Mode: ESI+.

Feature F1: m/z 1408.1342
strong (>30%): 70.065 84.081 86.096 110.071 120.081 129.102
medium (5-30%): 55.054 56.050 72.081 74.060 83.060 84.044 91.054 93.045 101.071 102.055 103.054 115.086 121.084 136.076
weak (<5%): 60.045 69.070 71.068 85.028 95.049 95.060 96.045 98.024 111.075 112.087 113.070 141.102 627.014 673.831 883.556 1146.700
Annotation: Low-mass fragments fit 136.076 C8H10NO+, 129.102 C6H13N2O+, 120.081 C8H10N+, 115.086 C5H11N2O+, 110.071 C5H8N3+, 103.054 C8H7+, 102.055 C4H8NO2+, 101.071 C4H9N2O+, 93.045 C5H5N2+, 91.054 C7H7+, 86.096 C5H12N+, 84.081 C5H10N+, 84.044 C4H6NO+, 83.060 C4H7N2+, 74.060 C3H8NO+, 72.081 C4H10N+, 70.065 C4H8N+, 56.050 C3H6N+, 55.054 C4H7+. No confident formula. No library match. RT = 5.4 min

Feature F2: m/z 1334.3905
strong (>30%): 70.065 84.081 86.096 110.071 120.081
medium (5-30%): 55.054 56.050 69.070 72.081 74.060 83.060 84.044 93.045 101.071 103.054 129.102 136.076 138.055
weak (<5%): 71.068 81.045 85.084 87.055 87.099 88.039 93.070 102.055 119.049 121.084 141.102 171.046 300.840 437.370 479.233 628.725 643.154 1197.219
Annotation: Low-mass fragments fit 138.055 C7H8NO2+, 136.076 C8H10NO+, 129.102 C6H13N2O+, 120.081 C8H10N+, 110.071 C5H8N3+, 103.054 C8H7+, 101.071 C4H9N2O+, 93.045 C5H5N2+, 86.096 C5H12N+, 84.081 C5H10N+, 84.044 C4H6NO+, 83.060 C4H7N2+, 74.060 C3H8NO+, 72.081 C4H10N+, 70.065 C4H8N+, 69.070 C5H9+, 56.050 C3H6N+, 55.054 C4H7+. No confident formula. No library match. RT = 5.3 min

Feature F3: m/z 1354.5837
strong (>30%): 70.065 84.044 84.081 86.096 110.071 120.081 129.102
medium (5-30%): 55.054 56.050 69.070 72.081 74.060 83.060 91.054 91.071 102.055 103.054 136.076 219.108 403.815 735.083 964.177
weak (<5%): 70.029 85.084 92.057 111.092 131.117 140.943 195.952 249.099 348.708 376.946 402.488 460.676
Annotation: Low-mass fragments fit 136.076 C8H10NO+, 129.102 C6H13N2O+, 120.081 C8H10N+, 110.071 C5H8N3+, 103.054 C8H7+, 102.055 C4H8NO2+, 91.054 C7H7+, 86.096 C5H12N+, 84.081 C5H10N+, 84.044 C4H6NO+, 83.060 C4H7N2+, 74.060 C3H8NO+, 72.081 C4H10N+, 70.065 C4H8N+, 69.070 C5H9+, 56.050 C3H6N+, 55.054 C4H7+. No confident formula. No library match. RT = 5.3 min

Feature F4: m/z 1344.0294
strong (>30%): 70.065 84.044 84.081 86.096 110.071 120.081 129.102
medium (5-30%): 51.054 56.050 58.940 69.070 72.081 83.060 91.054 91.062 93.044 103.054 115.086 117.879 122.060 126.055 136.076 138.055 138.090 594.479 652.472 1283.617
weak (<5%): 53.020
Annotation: Low-mass fragments fit 138.055 C7H8NO2+, 136.076 C8H10NO+, 129.102 C6H13N2O+, 126.055 C6H8NO2+, 122.060 C7H8NO+, 120.081 C8H10N+, 115.086 C5H11N2O+, 110.071 C5H8N3+, 103.054 C8H7+, 93.044 C5H5N2+, 91.054 C7H7+, 86.096 C5H12N+, 84.081 C5H10N+, 84.044 C4H6NO+, 83.060 C4H7N2+, 72.081 C4H10N+, 70.065 C4H8N+, 69.070 C5H9+, 56.050 C3H6N+. No confident formula. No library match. RT = 5.4 min

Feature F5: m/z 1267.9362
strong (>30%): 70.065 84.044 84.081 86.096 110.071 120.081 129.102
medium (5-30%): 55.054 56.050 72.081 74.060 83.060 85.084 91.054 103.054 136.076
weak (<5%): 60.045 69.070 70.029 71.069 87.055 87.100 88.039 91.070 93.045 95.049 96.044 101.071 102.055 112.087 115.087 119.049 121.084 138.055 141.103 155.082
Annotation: Low-mass fragments fit 136.076 C8H10NO+, 129.102 C6H13N2O+, 120.081 C8H10N+, 110.071 C5H8N3+, 103.054 C8H7+, 91.054 C7H7+, 86.096 C5H12N+, 84.081 C5H10N+, 84.044 C4H6NO+, 83.060 C4H7N2+, 74.060 C3H8NO+, 72.081 C4H10N+, 70.065 C4H8N+, 56.050 C3H6N+, 55.054 C4H7+. No confident formula. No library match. RT = 5.3 min

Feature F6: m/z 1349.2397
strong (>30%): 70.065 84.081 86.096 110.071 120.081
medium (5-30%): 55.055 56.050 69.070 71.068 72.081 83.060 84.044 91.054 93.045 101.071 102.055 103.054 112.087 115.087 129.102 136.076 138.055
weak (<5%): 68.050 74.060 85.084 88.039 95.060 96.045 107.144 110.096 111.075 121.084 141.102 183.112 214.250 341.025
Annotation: Low-mass fragments fit 138.055 C7H8NO2+, 136.076 C8H10NO+, 129.102 C6H13N2O+, 120.081 C8H10N+, 115.087 C5H11N2O+, 112.087 C5H10N3+, 110.071 C5H8N3+, 103.054 C8H7+, 102.055 C4H8NO2+, 101.071 C4H9N2O+, 93.045 C5H5N2+, 91.054 C7H7+, 86.096 C5H12N+, 84.081 C5H10N+, 84.044 C4H6NO+, 83.060 C4H7N2+, 72.081 C4H10N+, 70.065 C4H8N+, 69.070 C5H9+, 56.050 C3H6N+, 55.055 C4H7+. No confident formula. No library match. RT = 5.4 min

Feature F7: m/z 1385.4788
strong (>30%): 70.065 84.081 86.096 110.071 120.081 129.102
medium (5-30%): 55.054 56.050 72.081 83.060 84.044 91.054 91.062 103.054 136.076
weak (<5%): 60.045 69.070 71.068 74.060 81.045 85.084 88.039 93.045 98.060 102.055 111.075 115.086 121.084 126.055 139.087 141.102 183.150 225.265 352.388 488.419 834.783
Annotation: Low-mass fragments fit 136.076 C8H10NO+, 129.102 C6H13N2O+, 120.081 C8H10N+, 110.071 C5H8N3+, 103.054 C8H7+, 91.054 C7H7+, 86.096 C5H12N+, 84.081 C5H10N+, 84.044 C4H6NO+, 83.060 C4H7N2+, 72.081 C4H10N+, 70.065 C4H8N+, 56.050 C3H6N+, 55.054 C4H7+. No confident formula. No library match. RT = 5.3 min

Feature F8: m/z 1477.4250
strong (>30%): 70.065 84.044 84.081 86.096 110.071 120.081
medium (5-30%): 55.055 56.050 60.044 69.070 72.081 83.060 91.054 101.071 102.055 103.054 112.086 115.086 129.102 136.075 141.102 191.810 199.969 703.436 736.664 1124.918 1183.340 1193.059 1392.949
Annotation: Low-mass fragments fit 141.102 C7H13N2O+, 136.075 C8H10NO+, 129.102 C6H13N2O+, 120.081 C8H10N+, 115.086 C5H11N2O+, 112.086 C5H10N3+, 110.071 C5H8N3+, 103.054 C8H7+, 102.055 C4H8NO2+, 101.071 C4H9N2O+, 91.054 C7H7+, 86.096 C5H12N+, 84.081 C5H10N+, 84.044 C4H6NO+, 83.060 C4H7N2+, 72.081 C4H10N+, 70.065 C4H8N+, 69.070 C5H9+, 60.044 C2H6NO+, 56.050 C3H6N+, 55.055 C4H7+. No confident formula. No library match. RT = 5.5 min

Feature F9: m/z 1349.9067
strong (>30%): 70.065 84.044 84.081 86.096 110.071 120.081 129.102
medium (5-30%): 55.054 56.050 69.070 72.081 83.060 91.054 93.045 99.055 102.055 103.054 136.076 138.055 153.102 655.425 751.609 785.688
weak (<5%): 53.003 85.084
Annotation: Low-mass fragments fit 138.055 C7H8NO2+, 136.076 C8H10NO+, 129.102 C6H13N2O+, 120.081 C8H10N+, 110.071 C5H8N3+, 103.054 C8H7+, 102.055 C4H8NO2+, 99.055 C4H7N2O+, 93.045 C5H5N2+, 91.054 C7H7+, 86.096 C5H12N+, 84.081 C5H10N+, 84.044 C4H6NO+, 83.060 C4H7N2+, 72.081 C4H10N+, 70.065 C4H8N+, 69.070 C5H9+, 56.050 C3H6N+, 55.054 C4H7+. No confident formula. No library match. RT = 5.6 min

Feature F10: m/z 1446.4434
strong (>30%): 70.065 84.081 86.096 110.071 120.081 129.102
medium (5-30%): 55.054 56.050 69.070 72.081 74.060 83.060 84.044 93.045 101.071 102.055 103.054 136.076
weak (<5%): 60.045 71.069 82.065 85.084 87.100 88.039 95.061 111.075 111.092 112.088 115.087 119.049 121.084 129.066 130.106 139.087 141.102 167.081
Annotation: Low-mass fragments fit 136.076 C8H10NO+, 129.102 C6H13N2O+, 120.081 C8H10N+, 110.071 C5H8N3+, 103.054 C8H7+, 102.055 C4H8NO2+, 101.071 C4H9N2O+, 93.045 C5H5N2+, 86.096 C5H12N+, 84.081 C5H10N+, 84.044 C4H6NO+, 83.060 C4H7N2+, 74.060 C3H8NO+, 72.081 C4H10N+, 70.065 C4H8N+, 69.070 C5H9+, 56.050 C3H6N+, 55.054 C4H7+. No confident formula. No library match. RT = 5.3 min

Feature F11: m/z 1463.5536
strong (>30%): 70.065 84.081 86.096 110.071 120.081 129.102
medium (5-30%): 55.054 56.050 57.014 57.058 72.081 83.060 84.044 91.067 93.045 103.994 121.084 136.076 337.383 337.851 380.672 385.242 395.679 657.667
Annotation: Low-mass fragments fit 136.076 C8H10NO+, 129.102 C6H13N2O+, 120.081 C8H10N+, 110.071 C5H8N3+, 93.045 C5H5N2+, 86.096 C5H12N+, 84.081 C5H10N+, 84.044 C4H6NO+, 83.060 C4H7N2+, 72.081 C4H10N+, 70.065 C4H8N+, 56.050 C3H6N+, 55.054 C4H7+. No confident formula. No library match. RT = 5.4 min

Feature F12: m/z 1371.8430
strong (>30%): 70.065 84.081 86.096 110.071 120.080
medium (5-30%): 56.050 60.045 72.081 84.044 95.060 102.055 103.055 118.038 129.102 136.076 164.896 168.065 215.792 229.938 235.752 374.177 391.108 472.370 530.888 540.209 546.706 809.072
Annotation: Low-mass fragments fit 136.076 C8H10NO+, 129.102 C6H13N2O+, 120.080 C8H10N+, 110.071 C5H8N3+, 103.055 C8H7+, 102.055 C4H8NO2+, 95.060 C5H7N2+, 86.096 C5H12N+, 84.081 C5H10N+, 84.044 C4H6NO+, 72.081 C4H10N+, 70.065 C4H8N+, 60.045 C2H6NO+, 56.050 C3H6N+. No confident formula. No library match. RT = 5.4 min

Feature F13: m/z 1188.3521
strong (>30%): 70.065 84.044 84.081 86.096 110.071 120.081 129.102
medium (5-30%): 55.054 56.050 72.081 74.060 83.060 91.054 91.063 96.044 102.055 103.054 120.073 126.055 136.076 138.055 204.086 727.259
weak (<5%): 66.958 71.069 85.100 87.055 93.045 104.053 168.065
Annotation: Low-mass fragments fit 138.055 C7H8NO2+, 136.076 C8H10NO+, 129.102 C6H13N2O+, 126.055 C6H8NO2+, 120.081 C8H10N+, 110.071 C5H8N3+, 103.054 C8H7+, 102.055 C4H8NO2+, 96.044 C5H6NO+, 91.054 C7H7+, 86.096 C5H12N+, 84.081 C5H10N+, 84.044 C4H6NO+, 83.060 C4H7N2+, 74.060 C3H8NO+, 72.081 C4H10N+, 70.065 C4H8N+, 56.050 C3H6N+, 55.054 C4H7+. No confident formula. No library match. RT = 5.3 min

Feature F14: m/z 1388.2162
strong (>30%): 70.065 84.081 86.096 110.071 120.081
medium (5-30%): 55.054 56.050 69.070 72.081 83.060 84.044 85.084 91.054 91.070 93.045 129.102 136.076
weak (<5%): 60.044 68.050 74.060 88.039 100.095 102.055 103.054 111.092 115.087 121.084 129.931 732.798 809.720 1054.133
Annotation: Low-mass fragments fit 136.076 C8H10NO+, 129.102 C6H13N2O+, 120.081 C8H10N+, 110.071 C5H8N3+, 93.045 C5H5N2+, 91.054 C7H7+, 86.096 C5H12N+, 84.081 C5H10N+, 84.044 C4H6NO+, 83.060 C4H7N2+, 72.081 C4H10N+, 70.065 C4H8N+, 69.070 C5H9+, 56.050 C3H6N+, 55.054 C4H7+. No confident formula. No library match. RT = 5.4 min

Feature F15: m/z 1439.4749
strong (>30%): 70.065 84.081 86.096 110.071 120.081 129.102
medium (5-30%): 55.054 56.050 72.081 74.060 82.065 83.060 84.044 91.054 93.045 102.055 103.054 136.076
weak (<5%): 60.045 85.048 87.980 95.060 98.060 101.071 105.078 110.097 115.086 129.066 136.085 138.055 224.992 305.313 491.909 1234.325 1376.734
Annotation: Low-mass fragments fit 136.076 C8H10NO+, 129.102 C6H13N2O+, 120.081 C8H10N+, 110.071 C5H8N3+, 103.054 C8H7+, 102.055 C4H8NO2+, 93.045 C5H5N2+, 91.054 C7H7+, 86.096 C5H12N+, 84.081 C5H10N+, 84.044 C4H6NO+, 83.060 C4H7N2+, 82.065 C5H8N+, 74.060 C3H8NO+, 72.081 C4H10N+, 70.065 C4H8N+, 56.050 C3H6N+, 55.054 C4H7+. No confident formula. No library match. RT = 5.5 min

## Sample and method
Sample origin: Mus musculus
MS platform: Q Exactive
Extract: 70% methanol
Material: blood serum
Title: BAAT knockout mouse metabolome
